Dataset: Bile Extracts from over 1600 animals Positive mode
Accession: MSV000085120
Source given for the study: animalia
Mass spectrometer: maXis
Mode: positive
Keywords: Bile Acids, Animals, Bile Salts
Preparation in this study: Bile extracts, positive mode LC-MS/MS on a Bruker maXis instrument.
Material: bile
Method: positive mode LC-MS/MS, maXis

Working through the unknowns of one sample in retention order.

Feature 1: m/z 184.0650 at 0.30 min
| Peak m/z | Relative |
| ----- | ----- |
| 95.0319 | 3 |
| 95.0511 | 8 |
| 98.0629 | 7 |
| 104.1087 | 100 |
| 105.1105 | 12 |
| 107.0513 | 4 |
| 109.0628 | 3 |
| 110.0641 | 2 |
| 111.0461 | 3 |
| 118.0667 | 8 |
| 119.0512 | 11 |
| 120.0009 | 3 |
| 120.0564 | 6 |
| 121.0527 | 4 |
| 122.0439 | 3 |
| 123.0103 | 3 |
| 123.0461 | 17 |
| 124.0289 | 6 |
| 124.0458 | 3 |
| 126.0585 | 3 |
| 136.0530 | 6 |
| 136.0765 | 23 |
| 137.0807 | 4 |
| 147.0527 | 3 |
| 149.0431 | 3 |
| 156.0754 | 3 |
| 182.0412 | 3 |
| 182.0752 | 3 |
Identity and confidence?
Ion C5H14NO4S+, likely [M+H]+ of C5H13NO4S; structure open. Class: Organic sulfuric acids and derivatives. Confidence 0.75.
Peaks: 104.1087 = C5H14NO+ (loss of SO3); 107.0513 = C4H11OS+ (loss of CH3NO3); 123.0461 = C4H11O2S+ (loss of CH3NO2)
Chance of each structure for C5H13NO4S [M+H]+: choline sulfate, C[N+](C)(C)CCOS(=O)(=O)[O-], p=0.43; something else, p=0.57

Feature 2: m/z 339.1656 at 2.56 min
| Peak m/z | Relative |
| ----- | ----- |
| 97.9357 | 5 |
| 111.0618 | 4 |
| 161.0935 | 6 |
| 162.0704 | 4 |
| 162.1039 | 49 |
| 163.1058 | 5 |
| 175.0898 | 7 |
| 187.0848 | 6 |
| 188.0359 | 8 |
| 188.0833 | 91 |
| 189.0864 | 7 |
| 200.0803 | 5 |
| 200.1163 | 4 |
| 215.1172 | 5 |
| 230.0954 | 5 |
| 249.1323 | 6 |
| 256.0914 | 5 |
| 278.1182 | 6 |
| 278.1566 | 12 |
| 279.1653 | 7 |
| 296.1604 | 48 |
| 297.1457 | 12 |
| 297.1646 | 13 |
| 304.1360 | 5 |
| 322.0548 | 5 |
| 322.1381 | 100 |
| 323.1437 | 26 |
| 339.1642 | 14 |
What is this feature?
The ion is C15H23N4O5+. This scan alone may not settle the call. Confidence 0.97.
Peaks: 161.0935 = C6H13N2O3+; 187.0848 = C11H11N2O+; 200.1163 = C12H14N3+; 215.1172 = C13H15N2O+; 249.1323 = C12H17N4O2+ (loss of C3H6O3); 256.0914 = C10H14N3O5+ (loss of C5H9N); 296.1604 = C14H22N3O4+ (loss of HNCO); 297.1457 = C14H21N2O5+ (loss of CH2N2); 322.1381 = C15H20N3O5+ (loss of NH3); 339.1642 = precursor
Chance of each structure for C15H22N4O5 [M+H]+: Cc1cc2nc(NC(N)=O)n(CC(O)C(O)C(O)CO)c2cc1C (in silico), p=0.13; something else, p=0.87

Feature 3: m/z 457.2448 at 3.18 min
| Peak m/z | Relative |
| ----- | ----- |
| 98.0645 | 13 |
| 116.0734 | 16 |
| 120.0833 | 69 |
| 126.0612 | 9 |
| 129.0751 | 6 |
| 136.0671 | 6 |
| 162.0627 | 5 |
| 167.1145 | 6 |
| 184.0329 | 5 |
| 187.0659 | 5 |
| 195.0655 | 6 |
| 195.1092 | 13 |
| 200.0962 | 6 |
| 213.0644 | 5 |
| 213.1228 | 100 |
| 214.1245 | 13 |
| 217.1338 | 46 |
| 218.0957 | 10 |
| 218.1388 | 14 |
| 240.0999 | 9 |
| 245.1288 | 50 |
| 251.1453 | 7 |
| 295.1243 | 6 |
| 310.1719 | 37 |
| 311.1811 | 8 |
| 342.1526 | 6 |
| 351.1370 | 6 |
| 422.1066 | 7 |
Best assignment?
Tentative composition C24H33N4O5+. Confidence 0.61.
Peaks: 129.0751 = C4H9N4O+; 167.1145 = C4H15N4O3+; 184.0329 = C6H6N3O4+; 195.1092 = C5H15N4O4+; 213.0644 = C12H9N2O2+; 213.1228 = C10H17N2O3+; 217.1338 = C13H17N2O+; 218.0957 = C16H12N+; 245.1288 = C14H17N2O2+; 251.1453 = C18H19O+; 295.1243 = C21H15N2+; 311.1811 = C17H27O5+
Chance of each structure for C24H32N4O5 [M+H]+: NC(Cc1ccccc1)C(=O)N1CCCC1C(=O)N1CCCC1C(=O)N1CCCC1C(=O)O (in silico), p=0.13; something else, p=0.87

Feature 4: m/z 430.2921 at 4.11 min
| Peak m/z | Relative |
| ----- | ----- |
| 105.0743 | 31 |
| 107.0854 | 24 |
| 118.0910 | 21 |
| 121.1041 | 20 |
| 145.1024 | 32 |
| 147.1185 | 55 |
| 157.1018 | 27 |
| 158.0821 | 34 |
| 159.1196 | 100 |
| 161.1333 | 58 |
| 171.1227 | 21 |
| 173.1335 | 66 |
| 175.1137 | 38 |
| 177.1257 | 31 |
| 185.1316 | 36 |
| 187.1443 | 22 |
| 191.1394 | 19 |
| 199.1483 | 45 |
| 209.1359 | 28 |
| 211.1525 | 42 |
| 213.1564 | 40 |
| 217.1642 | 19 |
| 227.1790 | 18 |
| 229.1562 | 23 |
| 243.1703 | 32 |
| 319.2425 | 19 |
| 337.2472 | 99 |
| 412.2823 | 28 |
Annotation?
The ion is C26H40NO4+. Much of the strong signal is not assigned to this ion.

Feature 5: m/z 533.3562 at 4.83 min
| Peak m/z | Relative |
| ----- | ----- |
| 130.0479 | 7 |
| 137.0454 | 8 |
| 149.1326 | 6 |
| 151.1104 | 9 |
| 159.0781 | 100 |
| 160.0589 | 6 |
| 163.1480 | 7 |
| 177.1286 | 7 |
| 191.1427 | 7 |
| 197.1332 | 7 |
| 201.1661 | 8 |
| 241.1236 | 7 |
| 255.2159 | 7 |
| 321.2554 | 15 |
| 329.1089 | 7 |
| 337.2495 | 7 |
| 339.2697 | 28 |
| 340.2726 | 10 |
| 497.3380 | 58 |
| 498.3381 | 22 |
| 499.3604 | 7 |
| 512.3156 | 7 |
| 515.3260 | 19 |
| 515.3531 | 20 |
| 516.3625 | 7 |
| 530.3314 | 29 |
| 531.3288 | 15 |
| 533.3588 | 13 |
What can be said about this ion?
Tentative composition C30H49N2O6+. This ion alone may not settle the call.

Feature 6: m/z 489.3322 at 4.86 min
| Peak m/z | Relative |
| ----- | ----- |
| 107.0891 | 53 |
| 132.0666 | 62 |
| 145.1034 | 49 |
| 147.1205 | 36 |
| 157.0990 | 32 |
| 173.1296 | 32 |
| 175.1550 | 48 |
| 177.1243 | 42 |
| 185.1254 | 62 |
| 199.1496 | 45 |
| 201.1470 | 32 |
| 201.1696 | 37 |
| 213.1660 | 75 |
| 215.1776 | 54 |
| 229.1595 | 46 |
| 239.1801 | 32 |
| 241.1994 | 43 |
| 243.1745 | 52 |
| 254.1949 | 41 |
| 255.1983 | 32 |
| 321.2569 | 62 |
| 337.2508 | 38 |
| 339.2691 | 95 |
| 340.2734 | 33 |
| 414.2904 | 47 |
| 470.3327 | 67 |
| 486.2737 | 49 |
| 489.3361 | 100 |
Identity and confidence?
Tentative composition C28H45N2O5+. This ion alone may not settle the call. Confidence 0.73.
Peaks: 132.0666 = C5H10NO3+; 157.0990 = C12H13+; 173.1296 = C8H17N2O2+; 177.1243 = C7H17N2O3+; 199.1496 = C15H19+; 201.1470 = C11H21O3+; 213.1660 = C16H21+; 229.1595 = C16H21O+; 239.1801 = C18H23+; 243.1745 = C17H23O+; 339.2691 = C24H35O+; 489.3361 = precursor

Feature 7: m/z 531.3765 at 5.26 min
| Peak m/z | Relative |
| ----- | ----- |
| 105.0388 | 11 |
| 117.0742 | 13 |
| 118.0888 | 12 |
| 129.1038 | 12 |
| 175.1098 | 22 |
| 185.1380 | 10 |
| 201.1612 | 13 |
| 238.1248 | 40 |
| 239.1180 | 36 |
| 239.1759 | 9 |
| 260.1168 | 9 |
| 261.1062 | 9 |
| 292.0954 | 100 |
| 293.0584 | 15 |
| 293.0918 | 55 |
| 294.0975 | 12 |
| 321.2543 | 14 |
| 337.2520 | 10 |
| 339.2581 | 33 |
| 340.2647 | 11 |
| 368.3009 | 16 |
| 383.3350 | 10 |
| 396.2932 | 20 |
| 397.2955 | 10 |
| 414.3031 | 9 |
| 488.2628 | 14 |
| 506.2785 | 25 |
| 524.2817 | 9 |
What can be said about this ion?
The ion is C31H51N2O5+. This ion alone may not settle the call.

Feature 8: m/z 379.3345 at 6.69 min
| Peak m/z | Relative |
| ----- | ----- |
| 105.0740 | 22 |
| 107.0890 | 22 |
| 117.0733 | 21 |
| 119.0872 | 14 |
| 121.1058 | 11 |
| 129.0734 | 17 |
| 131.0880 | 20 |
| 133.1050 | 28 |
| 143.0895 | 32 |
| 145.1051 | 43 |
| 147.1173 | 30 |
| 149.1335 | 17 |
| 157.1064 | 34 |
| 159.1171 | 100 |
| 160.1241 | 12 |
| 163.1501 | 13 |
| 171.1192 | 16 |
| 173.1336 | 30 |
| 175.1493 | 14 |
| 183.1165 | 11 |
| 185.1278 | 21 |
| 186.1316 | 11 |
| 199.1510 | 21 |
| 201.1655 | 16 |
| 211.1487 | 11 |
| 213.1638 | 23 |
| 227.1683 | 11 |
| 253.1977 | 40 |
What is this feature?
The ion is C28H43+. Much of the strong signal is not assigned to this ion.

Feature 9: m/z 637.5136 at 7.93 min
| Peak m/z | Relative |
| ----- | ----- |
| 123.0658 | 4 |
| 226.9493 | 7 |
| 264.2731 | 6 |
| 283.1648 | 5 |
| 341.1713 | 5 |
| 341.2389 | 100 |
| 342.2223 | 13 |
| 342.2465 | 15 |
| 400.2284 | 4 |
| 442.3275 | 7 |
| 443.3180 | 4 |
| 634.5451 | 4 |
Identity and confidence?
Tentative composition C42H69O4+. This ion alone may not settle the call. Much of the strong signal is not assigned to this ion.

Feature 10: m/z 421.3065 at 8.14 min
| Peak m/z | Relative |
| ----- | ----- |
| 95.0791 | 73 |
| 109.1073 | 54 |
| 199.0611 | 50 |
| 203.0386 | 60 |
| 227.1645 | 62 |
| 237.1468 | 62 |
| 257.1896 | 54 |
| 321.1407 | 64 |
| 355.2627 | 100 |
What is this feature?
The ion is C27H42NaO2+. This ion alone may not settle the call.

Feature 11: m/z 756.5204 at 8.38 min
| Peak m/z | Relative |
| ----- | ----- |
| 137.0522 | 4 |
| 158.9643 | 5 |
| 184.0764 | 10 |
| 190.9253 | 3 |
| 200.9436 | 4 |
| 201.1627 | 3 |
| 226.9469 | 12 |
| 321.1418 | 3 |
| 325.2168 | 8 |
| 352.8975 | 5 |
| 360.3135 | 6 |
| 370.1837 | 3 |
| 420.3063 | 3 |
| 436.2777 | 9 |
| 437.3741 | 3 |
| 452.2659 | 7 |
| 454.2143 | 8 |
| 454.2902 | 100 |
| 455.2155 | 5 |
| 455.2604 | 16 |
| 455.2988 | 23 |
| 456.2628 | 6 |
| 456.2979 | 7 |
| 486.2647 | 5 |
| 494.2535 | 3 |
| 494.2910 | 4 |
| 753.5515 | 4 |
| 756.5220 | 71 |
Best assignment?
Tentative composition C46H71NNaO6+. This ion alone may not settle the call. Confidence 0.61.
Peaks: 184.0764 = C12H10NO+; 360.3135 = C20H42NO4+; 454.2143 = C24H33NNaO6+; 455.2155 = C28H32NaO4+; 455.2604 = C29H36NaO3+; 486.2647 = C29H37NNaO4+; 756.5220 = precursor

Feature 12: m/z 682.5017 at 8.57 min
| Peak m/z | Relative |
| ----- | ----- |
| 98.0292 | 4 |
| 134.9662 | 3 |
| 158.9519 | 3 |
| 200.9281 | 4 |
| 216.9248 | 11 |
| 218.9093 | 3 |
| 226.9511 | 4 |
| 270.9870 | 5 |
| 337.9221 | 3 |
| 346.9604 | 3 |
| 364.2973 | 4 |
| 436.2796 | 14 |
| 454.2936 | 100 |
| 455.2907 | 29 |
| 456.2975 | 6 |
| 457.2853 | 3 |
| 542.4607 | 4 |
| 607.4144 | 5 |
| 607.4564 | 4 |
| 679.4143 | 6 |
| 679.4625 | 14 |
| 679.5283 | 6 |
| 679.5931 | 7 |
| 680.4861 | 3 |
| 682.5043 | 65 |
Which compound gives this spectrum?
Tentative composition C42H68NO6+. This ion alone may not settle the call. Confidence 0.63.
Peaks: 454.2936 = C28H40NO4+; 682.5043 = precursor

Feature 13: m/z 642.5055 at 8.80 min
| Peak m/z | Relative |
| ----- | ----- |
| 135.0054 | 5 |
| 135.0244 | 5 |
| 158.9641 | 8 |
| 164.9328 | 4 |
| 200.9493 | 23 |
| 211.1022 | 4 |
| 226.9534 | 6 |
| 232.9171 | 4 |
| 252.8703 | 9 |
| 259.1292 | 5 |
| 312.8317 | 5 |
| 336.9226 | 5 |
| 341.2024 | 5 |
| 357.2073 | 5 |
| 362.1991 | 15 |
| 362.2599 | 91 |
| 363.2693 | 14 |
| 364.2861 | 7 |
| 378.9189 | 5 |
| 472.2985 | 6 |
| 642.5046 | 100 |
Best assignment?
Tentative composition C38H69NNaO5+. This ion alone may not settle the call. Much of the strong signal is not assigned to this ion.

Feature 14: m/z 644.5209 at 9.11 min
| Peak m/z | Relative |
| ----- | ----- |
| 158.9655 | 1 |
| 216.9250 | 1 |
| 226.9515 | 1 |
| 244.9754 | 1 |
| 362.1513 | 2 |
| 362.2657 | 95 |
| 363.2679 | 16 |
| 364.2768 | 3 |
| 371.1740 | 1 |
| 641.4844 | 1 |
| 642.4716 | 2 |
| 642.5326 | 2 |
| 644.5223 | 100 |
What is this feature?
Tentative composition C38H71NNaO5+. This ion alone may not settle the call. Confidence 0.66.

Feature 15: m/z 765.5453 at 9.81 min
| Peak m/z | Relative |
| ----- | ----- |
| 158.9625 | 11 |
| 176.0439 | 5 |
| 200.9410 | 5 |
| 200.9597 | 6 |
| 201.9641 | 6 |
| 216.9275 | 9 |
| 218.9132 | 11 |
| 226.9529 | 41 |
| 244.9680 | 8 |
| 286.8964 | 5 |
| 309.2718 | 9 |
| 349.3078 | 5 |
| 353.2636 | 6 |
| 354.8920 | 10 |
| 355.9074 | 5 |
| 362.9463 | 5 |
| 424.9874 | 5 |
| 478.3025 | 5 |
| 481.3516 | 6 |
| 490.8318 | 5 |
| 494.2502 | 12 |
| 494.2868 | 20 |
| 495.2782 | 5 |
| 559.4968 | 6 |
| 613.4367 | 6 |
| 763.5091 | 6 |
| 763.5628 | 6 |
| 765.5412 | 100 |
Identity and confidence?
Tentative composition C42H79NaO8P+. This ion alone may not settle the call.
